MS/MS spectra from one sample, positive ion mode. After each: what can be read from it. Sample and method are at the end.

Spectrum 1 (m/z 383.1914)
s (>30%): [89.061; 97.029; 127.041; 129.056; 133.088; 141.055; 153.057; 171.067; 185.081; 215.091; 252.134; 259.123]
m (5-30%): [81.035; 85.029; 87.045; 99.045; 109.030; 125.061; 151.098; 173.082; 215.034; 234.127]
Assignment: Tentative composition C16H31O10+. This scan alone may not settle the call. Retention 1.6 min.

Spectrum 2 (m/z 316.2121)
s (>30%): [102.092 [C5H12NO+]; 200.103; 316.212 [C16H30NO5+ (precursor)]]
m (5-30%): [81.070 [C6H9+]; 85.040; 87.045 [C4H7O2+]; 103.095; 115.039 [C5H7O3+]; 116.072; 123.117 [C9H15+ loss of C7H15NO5]; 137.073; 139.039 [C7H7O3+ loss of C9H23NO2]; 149.060 [C9H9O2+ loss of C7H21NO3]; 159.077; 170.060; 182.092; 185.080 [C9H13O4+ loss of C7H17NO]; 197.084; 263.096]
w (<5%): [84.081 [C5H10N+]; 171.152; 300.192]
Assignment: C16H30NO5+; most likely C16H29NO5 as [M+H]+. No structure assigned. Retention 1.6 min.
Possible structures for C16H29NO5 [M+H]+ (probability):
0.13 COC(=O)CCC(=O)OCCN1C(C)(C)CC(O)CC1(C)C
0.87 not listed

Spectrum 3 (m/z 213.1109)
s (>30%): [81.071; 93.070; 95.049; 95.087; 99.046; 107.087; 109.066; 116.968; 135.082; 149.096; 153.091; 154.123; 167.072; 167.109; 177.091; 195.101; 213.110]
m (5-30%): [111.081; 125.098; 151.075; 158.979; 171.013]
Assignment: Precursor loses H2O to 195.101, 2 H2O to 177.091, C2H4O2 to 153.091, CH2O2 + H2O to 149.096. Small ions: 149.096 C10H13O+, 111.081 C7H11O+, 95.049 C6H7O+, 93.070 C7H9+, 81.071 C6H9+. Retention 1.6 min.

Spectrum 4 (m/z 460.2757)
s (>30%): [89.061; 133.086 [C6H13O3+]; 185.081 [C9H13O4+]; 215.091 [C10H15O5+]; 247.132 [C13H17N3O2+•]; 265.143 [C15H21O4+ loss of C5H17N5O3]]
m (5-30%): [97.029 [C5H5O2+]; 127.041; 129.056; 135.082; 141.056; 151.096 [C6H15O4+]; 153.057 [C11H7N+•]; 171.065 [C8H11O4+]; 175.078; 187.113 [C13H15O+]; 195.125; 203.110; 216.098 [C8H14N3O4+]; 229.109 [C12H13N4O+]; 259.122; 383.191]
Assignment: C20H38N5O7+; most likely C20H37N5O7 as [M+H]+. No structure assigned. This scan alone may not settle the call. Retention 1.5 min.

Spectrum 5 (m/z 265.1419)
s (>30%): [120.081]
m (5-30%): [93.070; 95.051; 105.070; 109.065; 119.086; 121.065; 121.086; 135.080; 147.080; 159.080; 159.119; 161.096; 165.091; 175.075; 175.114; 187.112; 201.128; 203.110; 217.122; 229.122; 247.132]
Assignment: Precursor loses H2O to 247.132. Small ions: 135.080 C9H11O+, 121.065 C8H9O+, 120.081 C8H10N+, 119.086 C9H11+, 109.065 C7H9O+, 105.070 C8H9+, 93.070 C7H9+. Retention 1.6 min.

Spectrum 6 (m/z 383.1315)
s (>30%): [383.132 [C16H24NaO9+ (precursor)]]
m (5-30%): [89.060 [C4H9O2+]; 97.029 [C5H5O2+]; 127.041; 133.086 [C6H13O3+]; 141.056; 153.056; 185.081 [C9H13O4+ loss of C7H11NaO5]; 215.092 [C10H15O5+ loss of C6H9NaO4]; 220.074; 221.078 [C10H14NaO4+ loss of C6H10O5]; 252.134]
w (<5%): [81.034 [C5H5O+]; 85.030 [C4H5O2+]; 87.045; 125.061; 151.098; 171.067; 185.044 [C8H9O5+ loss of C8H15NaO4]; 222.083; 229.109; 259.119]
Assignment: Composition C16H24NaO9+; not identified further. This scan alone may not settle the call. Retention 1.5 min.

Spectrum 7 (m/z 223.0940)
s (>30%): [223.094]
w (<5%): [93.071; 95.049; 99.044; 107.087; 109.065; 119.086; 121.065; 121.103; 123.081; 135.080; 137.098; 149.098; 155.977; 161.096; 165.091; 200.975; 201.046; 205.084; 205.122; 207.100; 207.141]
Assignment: C10H16NaO4+; most likely C10H16O4 as [M+Na]+. No structure assigned. Retention 1.6 min.

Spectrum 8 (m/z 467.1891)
s (>30%): [467.188 [C21H32NaO10+ (precursor)]]
m (5-30%): [139.039 [C7H7O3+]; 267.124 [C14H19O5+]]
w (<5%): [85.029 [C4H5O2+]; 102.856; 123.045 [C7H7O2+]; 136.077; 155.071 [C8H11O3+]; 181.051; 185.083; 192.240; 227.090 [C9H16NaO5+]; 287.129; 291.090; 363.171; 363.224; 407.134; 449.184; 456.344]
Assignment: C21H32NaO10+; most likely C21H32O10 as [M+Na]+. No structure assigned. Likely class: Prenol lipids. Another ion of the same compound would help confirm this. Retention 1.6 min.

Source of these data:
Organism: Homo sapiens
Acquired on: Q Exactive
Preparation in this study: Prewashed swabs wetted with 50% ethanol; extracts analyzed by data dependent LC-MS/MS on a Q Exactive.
Extract: 50% ethanol swab
Material: skin and surface swab
Study: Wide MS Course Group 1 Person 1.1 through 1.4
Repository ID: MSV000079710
